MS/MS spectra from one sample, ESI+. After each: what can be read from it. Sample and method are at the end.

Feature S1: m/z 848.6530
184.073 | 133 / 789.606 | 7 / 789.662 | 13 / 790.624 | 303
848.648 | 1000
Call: Ion formula probably C50H91NO7P+. (p = 0.65). RT 481 s.
Peak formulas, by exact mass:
- 184.073: C5H15NO4P+
- 848.648: precursor

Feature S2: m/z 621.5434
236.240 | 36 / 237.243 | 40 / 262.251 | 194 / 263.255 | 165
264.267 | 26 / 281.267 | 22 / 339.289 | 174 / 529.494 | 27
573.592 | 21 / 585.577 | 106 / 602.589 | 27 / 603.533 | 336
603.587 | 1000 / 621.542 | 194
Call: Ion formula probably C39H73O5+. Some main peaks are unassigned, so the spectrum may be mixed. RT 492 s.

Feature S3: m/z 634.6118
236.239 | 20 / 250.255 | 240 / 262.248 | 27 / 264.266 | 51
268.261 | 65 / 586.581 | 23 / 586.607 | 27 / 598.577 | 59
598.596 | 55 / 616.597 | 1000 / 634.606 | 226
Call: Composition C41H80NO3+; not identified further. This scan alone may not settle the call. RT 500 s.

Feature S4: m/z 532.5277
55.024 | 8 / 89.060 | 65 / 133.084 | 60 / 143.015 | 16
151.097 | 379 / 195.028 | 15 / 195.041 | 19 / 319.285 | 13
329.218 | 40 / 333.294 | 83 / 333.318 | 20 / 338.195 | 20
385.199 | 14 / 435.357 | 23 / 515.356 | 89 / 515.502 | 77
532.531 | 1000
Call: Ion formula probably C32H70NO4+. This scan alone may not settle the call. (p = 0.72). RT 472 s.
Peak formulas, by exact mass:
- 151.097: C6H15O4+
- 515.502: C32H67O4+
- 532.531: precursor
Candidates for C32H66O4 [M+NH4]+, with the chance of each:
- 2-[2-(2-hexacosoxyethoxy)ethoxy]ethanol, CCCCCCCCCCCCCCCCCCCCCCCCCCOCCOCCOCCO 0.32
- 1-[2-[2-(2-tridecoxyethoxy)ethoxy]ethoxy]tridecane, CCCCCCCCCCCCCOCCOCCOCCOCCCCCCCCCCCCC 0.04
- other 0.64

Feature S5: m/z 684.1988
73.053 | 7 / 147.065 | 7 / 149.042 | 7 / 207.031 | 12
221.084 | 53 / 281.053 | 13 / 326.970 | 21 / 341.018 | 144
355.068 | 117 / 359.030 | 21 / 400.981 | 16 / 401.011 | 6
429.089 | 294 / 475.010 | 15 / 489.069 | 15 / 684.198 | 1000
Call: Reads as siloxane background ion. (p = 0.95). RT 490 s.

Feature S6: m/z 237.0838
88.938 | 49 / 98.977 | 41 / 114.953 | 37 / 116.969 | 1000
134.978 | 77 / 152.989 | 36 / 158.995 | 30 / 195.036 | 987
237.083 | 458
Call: Likely calcium adduct ion: CaC8H21O3S+. (p = 0.93). RT 472 s.

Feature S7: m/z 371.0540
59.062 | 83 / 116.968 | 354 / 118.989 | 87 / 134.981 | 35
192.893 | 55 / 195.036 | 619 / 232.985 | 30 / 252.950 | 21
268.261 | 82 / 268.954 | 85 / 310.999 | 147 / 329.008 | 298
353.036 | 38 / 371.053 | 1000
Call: Reads as metal adduct ion. This scan alone may not settle the call. (p = 0.72). RT 500 s.

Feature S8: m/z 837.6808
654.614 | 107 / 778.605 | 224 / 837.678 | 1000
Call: Likely the lipid SM 42:1;O2 (C47H95N2O6P, [M+Na]+). (p = 0.86). RT 510 s.
Peak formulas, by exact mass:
- 778.605: C44H86NNaO6P+
- 837.678: precursor

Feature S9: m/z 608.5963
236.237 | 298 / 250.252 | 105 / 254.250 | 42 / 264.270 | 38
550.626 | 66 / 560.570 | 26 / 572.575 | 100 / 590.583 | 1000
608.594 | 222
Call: A weak lead: Cer 39:1;O2, C39H77NO3, [M+H]+. (p = 0.62). RT 500 s.
Peak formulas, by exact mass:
- 236.237: C16H30N+
- 250.252: C17H32N+
- 572.575: C39H74NO+
- 590.583: C39H76NO2+
- 608.594: precursor

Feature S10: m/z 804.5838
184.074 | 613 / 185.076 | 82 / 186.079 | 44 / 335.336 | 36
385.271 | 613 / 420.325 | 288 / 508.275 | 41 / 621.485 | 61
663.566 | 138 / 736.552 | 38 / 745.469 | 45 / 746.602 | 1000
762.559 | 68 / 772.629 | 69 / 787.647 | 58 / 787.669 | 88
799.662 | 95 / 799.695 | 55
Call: Composition C47H83NO7P+; not identified further. (p = 0.99). RT 471 s.
Peak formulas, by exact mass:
- 184.074: C5H15NO4P+

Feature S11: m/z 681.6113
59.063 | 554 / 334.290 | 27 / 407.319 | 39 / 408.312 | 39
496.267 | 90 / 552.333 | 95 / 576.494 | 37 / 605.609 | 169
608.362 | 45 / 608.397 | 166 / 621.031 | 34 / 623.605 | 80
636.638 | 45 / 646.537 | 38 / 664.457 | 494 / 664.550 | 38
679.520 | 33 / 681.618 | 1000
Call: Composition C41H81N2O5+; not identified further. Another ion of the same compound would help confirm this. RT 516 s.

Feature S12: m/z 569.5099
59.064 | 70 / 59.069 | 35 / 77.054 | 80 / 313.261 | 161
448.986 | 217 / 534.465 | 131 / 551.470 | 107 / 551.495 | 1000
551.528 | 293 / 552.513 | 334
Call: Ion formula probably C35H69O5+. RT 482 s.

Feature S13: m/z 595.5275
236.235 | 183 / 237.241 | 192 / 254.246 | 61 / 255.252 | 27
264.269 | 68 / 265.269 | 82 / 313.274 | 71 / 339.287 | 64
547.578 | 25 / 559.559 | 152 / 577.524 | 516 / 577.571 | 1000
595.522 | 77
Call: Ion formula probably C37H71O5+. Some main peaks are unassigned, so the spectrum may be mixed. RT 487 s.

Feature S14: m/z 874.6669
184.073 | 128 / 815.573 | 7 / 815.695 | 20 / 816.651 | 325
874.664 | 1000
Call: Ion formula probably C52H93NO7P+. RT 486 s.

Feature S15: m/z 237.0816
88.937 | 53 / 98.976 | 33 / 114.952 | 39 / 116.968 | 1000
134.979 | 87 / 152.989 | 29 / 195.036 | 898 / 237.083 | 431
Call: Likely calcium adduct ion: CaC8H21O3S+. (p = 0.93). RT 505 s.

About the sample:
Organism or sample type: Homo sapiens
This injection: method: positive mode; material: serum; treatment: aromatase inhibitor therapy; time: 3 months; clinical group: stopped therapy within 6 months due to arthralgia
Dataset: Metabolomics Workbench ST000695 - GNPS - Pilot metabolomics study of aromatase inhibitor associated arthralgias
Repository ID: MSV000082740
